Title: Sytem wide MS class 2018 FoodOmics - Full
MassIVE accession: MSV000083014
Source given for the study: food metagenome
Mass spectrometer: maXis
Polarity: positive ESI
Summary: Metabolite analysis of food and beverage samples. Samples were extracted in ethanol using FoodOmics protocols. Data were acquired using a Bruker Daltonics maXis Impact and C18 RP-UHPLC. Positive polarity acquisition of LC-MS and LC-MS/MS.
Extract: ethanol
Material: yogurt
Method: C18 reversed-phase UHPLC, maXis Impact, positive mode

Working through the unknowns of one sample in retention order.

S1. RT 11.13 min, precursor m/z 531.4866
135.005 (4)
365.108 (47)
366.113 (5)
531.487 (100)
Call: Ion formula C32H64N2NaO2+; adduct and structure open. This ion alone may not settle the call.

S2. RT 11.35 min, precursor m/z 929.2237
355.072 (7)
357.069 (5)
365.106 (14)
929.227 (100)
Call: Likely siloxane background ion. This scan alone may not settle the call.

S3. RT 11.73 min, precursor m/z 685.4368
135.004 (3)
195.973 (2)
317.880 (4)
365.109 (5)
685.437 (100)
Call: Ion formula C42H63NaO4P+; adduct and structure open. This ion alone may not settle the call.

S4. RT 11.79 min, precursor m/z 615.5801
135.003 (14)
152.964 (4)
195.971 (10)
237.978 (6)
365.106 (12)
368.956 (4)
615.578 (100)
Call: Likely inorganic or metal-containing ion. This scan alone may not settle the call.

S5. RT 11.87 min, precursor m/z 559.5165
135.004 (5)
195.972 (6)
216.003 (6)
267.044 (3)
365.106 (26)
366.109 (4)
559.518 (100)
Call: Ion formula C34H68N2NaO2+; adduct and structure open. This ion alone may not settle the call.

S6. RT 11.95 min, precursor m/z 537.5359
281.296 (12) C18H37N2+
282.280 (100) C18H36NO+
283.282 (19)
299.306 (16) C18H39N2O+
Call: [M+H]+ of C34H68N2O2; a weak lead is N-[2-(hexadecanoylamino)ethyl]hexadecanamide, CCCCCCCCCCCCCCCC(=O)NCCNC(=O)CCCCCCCCCCCCCCC or something close to it. Class: Fatty Acyls.
Ranked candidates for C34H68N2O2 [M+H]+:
  N-[2-(hexadecanoylamino)ethyl]hexadecanamide, CCCCCCCCCCCCCCCC(=O)NCCNC(=O)CCCCCCCCCCCCCCC: 0.68
  other: 0.32

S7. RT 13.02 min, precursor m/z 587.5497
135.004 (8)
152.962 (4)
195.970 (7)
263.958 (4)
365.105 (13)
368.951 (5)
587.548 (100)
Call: Likely inorganic or metal-containing ion. This scan alone may not settle the call.

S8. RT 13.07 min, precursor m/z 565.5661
135.002 (5)
281.296 (12) C18H37N2+
282.279 (90) C18H36NO+
283.282 (28)
299.304 (27)
309.326 (16) C20H41N2+
310.311 (100) C20H40NO+
311.313 (27)
327.337 (21) C20H43N2O+
328.334 (4)
565.565 (9) C36H73N2O2+ (precursor)
Call: Likely N-[2-(hexadecanoylamino)ethyl]octadecanamide, CCCCCCCCCCCCCCCCCC(=O)NCCNC(=O)CCCCCCCCCCCCCCC or a close isomer (C36H72N2O2, [M+H]+).
Ranked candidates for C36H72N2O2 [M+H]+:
  N-[2-(hexadecanoylamino)ethyl]octadecanamide, CCCCCCCCCCCCCCCCCC(=O)NCCNC(=O)CCCCCCCCCCCCCCC: 0.73
  other: 0.27

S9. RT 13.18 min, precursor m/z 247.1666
107.062 (10)
124.088 (100) C6H10N3+
125.091 (5)
148.087 (22) C8H10N3+ loss of C4H9N3
165.113 (10) C8H13N4+ loss of C4H6N2
Call: Ion formula probably C12H19N6+.

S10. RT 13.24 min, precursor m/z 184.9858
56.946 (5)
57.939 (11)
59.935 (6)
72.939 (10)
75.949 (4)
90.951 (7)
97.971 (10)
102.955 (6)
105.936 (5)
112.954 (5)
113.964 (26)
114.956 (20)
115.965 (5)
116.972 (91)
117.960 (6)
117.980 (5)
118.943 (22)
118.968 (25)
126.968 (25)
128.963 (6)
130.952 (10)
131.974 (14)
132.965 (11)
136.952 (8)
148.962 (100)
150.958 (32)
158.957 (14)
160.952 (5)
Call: Likely inorganic or metal-containing ion.

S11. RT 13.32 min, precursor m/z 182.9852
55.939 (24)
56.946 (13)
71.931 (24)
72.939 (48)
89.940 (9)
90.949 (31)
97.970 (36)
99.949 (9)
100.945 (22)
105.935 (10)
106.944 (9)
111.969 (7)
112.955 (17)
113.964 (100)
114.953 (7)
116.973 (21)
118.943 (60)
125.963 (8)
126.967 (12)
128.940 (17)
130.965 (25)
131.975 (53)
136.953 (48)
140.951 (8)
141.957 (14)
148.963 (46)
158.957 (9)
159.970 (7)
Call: Likely inorganic or metal-containing ion.
